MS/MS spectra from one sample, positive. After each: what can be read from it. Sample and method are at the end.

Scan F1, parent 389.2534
- 371.243, 100 (C20H35O6+ (H2O lost))
- 227.127, 87 (C12H19O4+ (C8H18O3 lost))
- 245.137, 60 (C12H21O5+ (C8H16O2 lost))
- 201.149, 58 (C11H21O3+ (C9H16O4 lost))
- 125.095, 37 (C8H13O+)
- 372.246, 33
- 261.217, 17
- 202.150, 15
- 171.102, 14 (C9H15O3+)
- 149.059, 14 (C9H9O2+)
- 228.134, 14
- 353.270, 14
- 127.109, 13
- 334.091, 12
- 107.088, 11
- 246.140, 9
- 373.247, 8
- 97.103, 8
- 95.088, 8
- 249.127, 7
- 371.452, 7
- 111.115, 7
Assignment: Best ion formula, uncertain: C20H37O7+. RT = 5.6 min

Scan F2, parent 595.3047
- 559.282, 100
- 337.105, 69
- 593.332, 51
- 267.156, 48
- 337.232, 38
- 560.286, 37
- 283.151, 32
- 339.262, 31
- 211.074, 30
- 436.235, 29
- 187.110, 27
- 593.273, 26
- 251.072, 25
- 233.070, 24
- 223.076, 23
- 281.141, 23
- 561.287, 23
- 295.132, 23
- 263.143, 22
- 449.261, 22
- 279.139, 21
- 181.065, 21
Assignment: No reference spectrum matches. Formula: undetermined. Losses from the precursor: 2 H2O to 559.282. RT = 5.8 min

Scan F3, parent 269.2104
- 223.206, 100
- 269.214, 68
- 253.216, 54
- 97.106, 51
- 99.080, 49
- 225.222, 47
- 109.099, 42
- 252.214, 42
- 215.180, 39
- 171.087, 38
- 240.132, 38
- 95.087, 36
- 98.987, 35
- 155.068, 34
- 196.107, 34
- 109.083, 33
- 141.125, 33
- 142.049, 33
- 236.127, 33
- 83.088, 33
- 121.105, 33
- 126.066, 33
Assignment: Best ion formula, uncertain: C16H29O3+. Much of the strong signal is not assigned to this ion. RT = 6.0 min

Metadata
Source: Homo sapiens
Acquired on: maXis (Bruker Daltonics maXis series)
Preparation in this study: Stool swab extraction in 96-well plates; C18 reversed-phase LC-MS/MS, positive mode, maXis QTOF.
Sample: material: human stool
Title: High/Low Biomass Swab/Extraction Study - C18-LC-MS/MS - Positive polarity
MassIVE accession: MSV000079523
